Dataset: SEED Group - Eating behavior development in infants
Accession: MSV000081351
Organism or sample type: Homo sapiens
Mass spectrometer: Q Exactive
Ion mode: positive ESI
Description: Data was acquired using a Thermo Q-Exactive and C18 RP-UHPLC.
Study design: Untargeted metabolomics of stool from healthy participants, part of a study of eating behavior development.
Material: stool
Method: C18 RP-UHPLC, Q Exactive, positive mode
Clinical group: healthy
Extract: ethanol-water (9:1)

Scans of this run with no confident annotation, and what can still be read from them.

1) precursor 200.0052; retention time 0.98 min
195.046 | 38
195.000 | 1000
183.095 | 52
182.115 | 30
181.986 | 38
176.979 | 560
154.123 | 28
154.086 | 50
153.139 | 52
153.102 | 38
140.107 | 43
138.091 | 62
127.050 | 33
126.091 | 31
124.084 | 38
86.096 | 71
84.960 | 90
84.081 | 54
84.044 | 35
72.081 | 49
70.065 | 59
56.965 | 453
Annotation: Reads as calcium adduct ion (CaC6H10NO2S+).

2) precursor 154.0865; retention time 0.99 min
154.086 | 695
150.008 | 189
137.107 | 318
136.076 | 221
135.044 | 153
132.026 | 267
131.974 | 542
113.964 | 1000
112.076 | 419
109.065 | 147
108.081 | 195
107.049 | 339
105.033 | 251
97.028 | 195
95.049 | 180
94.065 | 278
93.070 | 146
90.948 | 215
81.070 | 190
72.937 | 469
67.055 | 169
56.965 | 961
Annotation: Best ion formula, uncertain: C8H12NO2+.

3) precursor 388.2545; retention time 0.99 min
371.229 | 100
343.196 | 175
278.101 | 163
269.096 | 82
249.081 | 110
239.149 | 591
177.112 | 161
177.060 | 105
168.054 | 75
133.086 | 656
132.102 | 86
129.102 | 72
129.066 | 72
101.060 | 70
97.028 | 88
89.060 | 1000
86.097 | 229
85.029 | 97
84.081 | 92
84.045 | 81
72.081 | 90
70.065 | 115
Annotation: C17H34N5O5+; most likely C17H30N4O5 as [M+NH4]+. No structure assigned. This scan alone may not settle the call.
Fragment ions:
  371.229: C17H31N4O5+ loss of NH3
  343.196: C15H27N4O5+ loss of C2H7N
  239.149: C11H19N4O2+
  132.102: C6H14NO2+
  129.102: C6H13N2O+
  129.066: C5H9N2O2+
  101.060: C5H9O2+
  97.028: C5H5O2+
  86.097: C5H12N+
  85.029: C4H5O2+
  84.081: C5H10N+
  84.045: C4H6NO+
  72.081: C4H10N+
  70.065: C4H8N+

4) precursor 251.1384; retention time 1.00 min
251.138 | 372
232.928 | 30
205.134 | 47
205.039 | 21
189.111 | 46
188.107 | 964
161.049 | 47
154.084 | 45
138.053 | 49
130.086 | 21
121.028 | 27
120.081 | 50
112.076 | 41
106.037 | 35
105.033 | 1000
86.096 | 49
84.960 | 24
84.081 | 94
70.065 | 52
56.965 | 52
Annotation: Likely 2-amino-6-(phenylformamido)hexanoic acid, NC(CCCCNC(=O)c1ccccc1)C(=O)O (C13H18N2O3, [M+H]+). Likely class: Carboxylic acids and derivatives.
Candidates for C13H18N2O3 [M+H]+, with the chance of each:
  2-amino-6-(phenylformamido)hexanoic acid, NC(CCCCNC(=O)c1ccccc1)C(=O)O: 0.73
  something else: 0.27
Fragment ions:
  251.138: precursor
  205.134: C12H17N2O+ loss of CH2O2
  188.107: C12H14NO+ loss of CH5NO2
  120.081: C8H10N+
  112.076: C6H10NO+
  105.033: C7H5O+ benzoyl
  86.096: C5H12N+
  84.081: C5H10N+
  70.065: C4H8N+

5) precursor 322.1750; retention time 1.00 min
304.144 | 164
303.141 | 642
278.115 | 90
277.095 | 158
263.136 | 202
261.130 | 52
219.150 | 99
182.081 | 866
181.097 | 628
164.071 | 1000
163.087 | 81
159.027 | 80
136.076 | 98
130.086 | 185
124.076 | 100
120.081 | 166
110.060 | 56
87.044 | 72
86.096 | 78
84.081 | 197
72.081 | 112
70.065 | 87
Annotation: Best ion formula, uncertain: C16H24N3O4+. This scan alone may not settle the call.
Fragment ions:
  219.150: C13H19N2O+
  182.081: C9H12NO3+
  181.097: C9H13N2O2+
  164.071: C9H10NO2+
  163.087: C9H11N2O+
  136.076: C8H10NO+
  130.086: C6H12NO2+
  124.076: C7H10NO+
  120.081: C8H10N+
  110.060: C6H8NO+
  87.044: C4H7O2+
  86.096: C5H12N+
  84.081: C5H10N+
  72.081: C4H10N+
  70.065: C4H8N+

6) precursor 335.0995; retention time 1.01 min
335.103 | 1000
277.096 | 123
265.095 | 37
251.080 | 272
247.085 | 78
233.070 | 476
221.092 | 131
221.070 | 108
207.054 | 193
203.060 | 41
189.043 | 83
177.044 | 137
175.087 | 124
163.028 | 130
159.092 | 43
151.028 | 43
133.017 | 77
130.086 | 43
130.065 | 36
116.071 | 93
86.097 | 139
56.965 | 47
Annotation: Reads as calcium adduct ion (CaC10H21N3O7+).

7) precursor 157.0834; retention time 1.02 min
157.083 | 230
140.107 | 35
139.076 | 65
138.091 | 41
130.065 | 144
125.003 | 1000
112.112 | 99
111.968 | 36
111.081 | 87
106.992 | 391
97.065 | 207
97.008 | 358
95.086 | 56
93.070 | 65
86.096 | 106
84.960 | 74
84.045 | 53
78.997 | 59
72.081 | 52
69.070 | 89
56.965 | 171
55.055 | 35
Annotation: Small ions: 84.045 C4H6NO+. No confident formula. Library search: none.

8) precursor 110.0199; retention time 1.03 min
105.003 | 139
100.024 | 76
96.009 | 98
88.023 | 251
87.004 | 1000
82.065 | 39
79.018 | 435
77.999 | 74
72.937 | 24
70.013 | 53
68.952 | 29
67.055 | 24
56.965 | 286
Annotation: Reads as magnesium adduct ion (MgC2H4N3O+). This scan alone may not settle the call.

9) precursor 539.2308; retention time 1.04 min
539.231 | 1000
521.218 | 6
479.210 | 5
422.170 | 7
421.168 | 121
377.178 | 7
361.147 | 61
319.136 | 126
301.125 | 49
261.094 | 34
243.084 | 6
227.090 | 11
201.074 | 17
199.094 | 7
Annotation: Best ion formula, uncertain: C21H40NaO14+.
Fragment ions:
  539.231: precursor
  521.218: C21H38NaO13+ loss of H2O
  479.210: C19H36NaO12+ loss of C2H4O2
  377.178: C15H30NaO9+
  361.147: C14H26NaO9+
  319.136: C12H24NaO8+
  301.125: C12H22NaO7+
  261.094: C9H18NaO7+
  243.084: C9H16NaO6+
  227.090: C9H16NaO5+
  201.074: C7H14NaO5+
  199.094: C8H16NaO4+

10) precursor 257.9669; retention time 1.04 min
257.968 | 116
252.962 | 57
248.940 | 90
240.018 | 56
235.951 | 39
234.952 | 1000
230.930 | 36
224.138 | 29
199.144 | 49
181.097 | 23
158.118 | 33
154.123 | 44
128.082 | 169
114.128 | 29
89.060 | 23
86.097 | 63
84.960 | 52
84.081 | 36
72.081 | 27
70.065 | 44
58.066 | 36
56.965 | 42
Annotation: No confident formula. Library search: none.

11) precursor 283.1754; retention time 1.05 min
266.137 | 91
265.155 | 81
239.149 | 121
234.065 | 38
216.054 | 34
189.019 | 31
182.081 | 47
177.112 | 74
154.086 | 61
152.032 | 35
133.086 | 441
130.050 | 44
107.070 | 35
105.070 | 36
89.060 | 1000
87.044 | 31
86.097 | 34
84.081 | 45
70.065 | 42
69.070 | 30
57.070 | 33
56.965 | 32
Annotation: Tentatively Hexaethylene glycol, OCCOCCOCCOCCOCCOCCO (C12H26O7, [M+H]+). Likely class: Organooxygen compounds.
Candidates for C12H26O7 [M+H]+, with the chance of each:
  Hexaethylene glycol, OCCOCCOCCOCCOCCOCCO: 0.58
  OCCOCCOCCOCCOCCC(O)CO: 0.04
  something else: 0.38
Fragment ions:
  239.149: C10H23O6+ loss of C2H4O
  177.112: C8H17O4+
  89.060: C4H9O2+

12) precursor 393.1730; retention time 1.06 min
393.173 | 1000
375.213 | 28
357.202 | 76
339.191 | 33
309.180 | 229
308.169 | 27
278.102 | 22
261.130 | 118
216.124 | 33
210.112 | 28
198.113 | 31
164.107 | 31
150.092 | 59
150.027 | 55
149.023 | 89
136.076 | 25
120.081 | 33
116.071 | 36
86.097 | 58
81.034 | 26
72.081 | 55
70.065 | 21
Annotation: Losses from the precursor: C5H8O4 to 261.130. Small ions: 150.092 C9H12NO+, 120.081 C8H10N+, 116.071 C5H10NO2+, 86.097 C5H12N+, 81.034 C5H5O+, 72.081 C4H10N+, 70.065 C4H8N+. Possible markers: 86.097 (leucine or isoleucine immonium). No confident formula. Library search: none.

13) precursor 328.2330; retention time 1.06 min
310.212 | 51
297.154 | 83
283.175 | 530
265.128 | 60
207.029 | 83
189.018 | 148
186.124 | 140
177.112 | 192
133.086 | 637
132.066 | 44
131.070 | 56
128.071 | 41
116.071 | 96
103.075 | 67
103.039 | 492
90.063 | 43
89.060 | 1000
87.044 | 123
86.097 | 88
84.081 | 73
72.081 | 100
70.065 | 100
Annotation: C14H34NO7+; most likely C14H30O7 as [M+NH4]+. No structure assigned. Likely class: Organooxygen compounds.
Candidates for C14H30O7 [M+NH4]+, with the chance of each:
  CCOCCOCCOCCOCCOCCOCCO: 0.38
  CCC(O)COCCOCCOCCOCCOCCO: 0.04
  something else: 0.58
Fragment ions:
  283.175: C12H27O7+ loss of C2H7N
  177.112: C8H17O4+
  131.070: C6H11O3+
  103.075: C5H11O2+
  103.039: C4H7O3+
  89.060: C4H9O2+
  87.044: C4H7O2+

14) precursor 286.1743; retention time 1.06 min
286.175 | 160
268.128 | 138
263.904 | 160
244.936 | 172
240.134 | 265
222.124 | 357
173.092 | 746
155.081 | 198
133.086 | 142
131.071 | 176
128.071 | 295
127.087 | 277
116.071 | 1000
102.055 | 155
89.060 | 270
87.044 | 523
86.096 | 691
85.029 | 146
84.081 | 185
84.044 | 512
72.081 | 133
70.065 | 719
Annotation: C13H24N3O4+; most likely C13H23N3O4 as [M+H]+. No structure assigned.
Fragment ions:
  286.175: precursor
  240.134: C11H18N3O3+ loss of C2H6O
  222.124: C11H16N3O2+ loss of C2H8O2
  173.092: C7H13N2O3+
  155.081: C7H11N2O2+
  131.071: C6H11O3+
  128.071: C6H10NO2+
  127.087: C6H11N2O+
  116.071: C5H10NO2+
  102.055: C4H8NO2+
  89.060: C4H9O2+
  87.044: C4H7O2+
  86.096: C5H12N+
  85.029: C4H5O2+
  84.081: C5H10N+
  84.044: C4H6NO+
  72.081: C4H10N+
  70.065: C4H8N+

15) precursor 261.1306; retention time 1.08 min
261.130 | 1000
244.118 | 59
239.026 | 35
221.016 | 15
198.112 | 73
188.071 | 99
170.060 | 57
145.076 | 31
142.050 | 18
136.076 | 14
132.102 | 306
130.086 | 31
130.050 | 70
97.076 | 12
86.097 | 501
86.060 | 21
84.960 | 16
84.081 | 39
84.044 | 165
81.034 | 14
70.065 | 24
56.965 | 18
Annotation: Small ions: 132.102 C6H14NO2+, 130.086 C6H12NO2+, 86.097 C5H12N+, 84.081 C5H10N+, 84.044 C4H6NO+. Possible markers: 86.097 (leucine or isoleucine immonium), 84.044 (glutamate or glutamine fragment). No confident formula. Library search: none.

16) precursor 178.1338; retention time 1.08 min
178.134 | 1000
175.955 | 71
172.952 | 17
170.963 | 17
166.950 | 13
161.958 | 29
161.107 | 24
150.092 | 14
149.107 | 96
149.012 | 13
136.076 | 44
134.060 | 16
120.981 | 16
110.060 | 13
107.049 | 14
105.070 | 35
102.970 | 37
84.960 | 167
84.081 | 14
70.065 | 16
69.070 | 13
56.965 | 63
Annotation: Best ion formula, uncertain: C10H16N3+. Another ion of the same compound would help confirm this.

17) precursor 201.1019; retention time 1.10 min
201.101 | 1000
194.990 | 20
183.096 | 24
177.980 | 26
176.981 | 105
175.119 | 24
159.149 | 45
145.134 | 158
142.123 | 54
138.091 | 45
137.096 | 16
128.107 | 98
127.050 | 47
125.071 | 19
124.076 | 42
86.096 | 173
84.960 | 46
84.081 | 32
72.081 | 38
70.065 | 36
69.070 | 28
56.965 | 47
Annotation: Best ion formula, uncertain: C12H13N2O+. Possibly formed in the source.

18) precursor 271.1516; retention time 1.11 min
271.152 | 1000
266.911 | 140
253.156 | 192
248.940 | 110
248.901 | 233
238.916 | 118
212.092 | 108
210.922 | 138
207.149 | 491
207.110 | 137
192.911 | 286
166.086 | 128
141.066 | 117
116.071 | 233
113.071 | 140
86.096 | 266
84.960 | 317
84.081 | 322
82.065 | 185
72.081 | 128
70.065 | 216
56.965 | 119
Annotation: Reads as inorganic or metal-containing ion. This scan alone may not settle the call.

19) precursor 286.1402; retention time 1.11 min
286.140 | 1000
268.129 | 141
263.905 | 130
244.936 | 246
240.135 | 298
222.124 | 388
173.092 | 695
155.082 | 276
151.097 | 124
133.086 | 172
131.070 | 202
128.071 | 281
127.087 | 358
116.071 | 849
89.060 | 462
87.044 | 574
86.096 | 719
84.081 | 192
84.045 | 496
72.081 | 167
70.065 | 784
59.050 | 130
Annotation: C12H20N3O5+; most likely C12H19N3O5 as [M+H]+. No structure assigned.
Candidates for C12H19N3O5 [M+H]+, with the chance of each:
  Glycyl-prolyl-hydroxyproline, NCC(=O)N1CCCC1C(=O)N1CC(O)CC1C(=O)O: 0.21
  O=C(NCC(=O)N1CCCC1C(=O)O)C1CC(O)CN1 (in silico): 0.05
  Gly-Pro-Hyp, NCC(=O)N1CCCC1C(=O)N1CCC(O)C1C(=O)O: 0.05
  CC(=O)NC(C)C(=O)NCC(=O)N1CCCC1C(=O)O (in silico): 0.03
  something else: 0.66
Fragment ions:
  286.140: precursor
  268.129: C12H18N3O4+ loss of H2O
  240.135: C11H18N3O3+ loss of CH2O2
  222.124: C11H16N3O2+ loss of CH2O2 + H2O
  173.092: C7H13N2O3+
  155.082: C7H11N2O2+
  151.097: C6H15O4+
  131.070: C6H11O3+
  128.071: C6H10NO2+
  127.087: C6H11N2O+
  116.071: C5H10NO2+
  89.060: C4H9O2+
  87.044: C4H7O2+
  86.096: C5H12N+
  84.081: C5H10N+
  84.045: C4H6NO+
  72.081: C4H10N+
  70.065: C4H8N+
  59.050: C3H7O+

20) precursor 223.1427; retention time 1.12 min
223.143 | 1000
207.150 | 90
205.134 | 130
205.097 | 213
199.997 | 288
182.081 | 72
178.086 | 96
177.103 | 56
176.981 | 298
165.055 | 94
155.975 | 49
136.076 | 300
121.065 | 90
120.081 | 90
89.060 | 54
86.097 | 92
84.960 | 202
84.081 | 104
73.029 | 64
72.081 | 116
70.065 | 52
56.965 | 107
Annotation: Best ion formula, uncertain: C10H20N2NaO2+. Another ion of the same compound would help confirm this.

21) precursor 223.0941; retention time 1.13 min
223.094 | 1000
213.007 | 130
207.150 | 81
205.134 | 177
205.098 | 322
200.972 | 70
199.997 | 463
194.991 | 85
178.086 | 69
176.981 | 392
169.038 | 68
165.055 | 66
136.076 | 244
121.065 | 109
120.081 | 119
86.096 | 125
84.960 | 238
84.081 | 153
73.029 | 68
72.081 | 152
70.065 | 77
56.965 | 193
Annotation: Small ions: 120.081 C8H10N+, 86.096 C5H12N+, 84.081 C5H10N+, 73.029 C3H5O2+, 72.081 C4H10N+, 70.065 C4H8N+. Possible markers: 120.081 (phenylalanine immonium), 86.096 (leucine or isoleucine immonium), 84.081 (lysine or pipecolate immonium). No confident formula. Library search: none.

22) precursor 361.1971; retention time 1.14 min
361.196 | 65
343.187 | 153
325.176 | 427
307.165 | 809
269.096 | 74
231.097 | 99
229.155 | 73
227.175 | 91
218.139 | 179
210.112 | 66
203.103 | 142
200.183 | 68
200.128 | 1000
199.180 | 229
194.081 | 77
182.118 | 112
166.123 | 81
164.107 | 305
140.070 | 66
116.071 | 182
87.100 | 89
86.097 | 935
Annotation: C16H29N2O7+; most likely C16H28N2O7 as [M+H]+. No structure assigned. Likely class: Carboxylic acids and derivatives.
Fragment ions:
  361.196: precursor
  343.187: C16H27N2O6+ loss of H2O
  325.176: C16H25N2O5+ loss of 2 H2O
  307.165: C16H23N2O4+ loss of 3 H2O
  231.097: C9H15N2O5+
  229.155: C11H21N2O3+
  227.175: C12H23N2O2+
  218.139: C10H20NO4+
  210.112: C11H16NO3+
  203.103: C8H15N2O4+
  200.128: C10H18NO3+
  199.180: C11H23N2O+
  194.081: C10H12NO3+
  182.118: C10H16NO2+
  166.123: C10H16NO+
  164.107: C10H14NO+
  140.070: C7H10NO2+
  116.071: C5H10NO2+
  86.097: C5H12N+
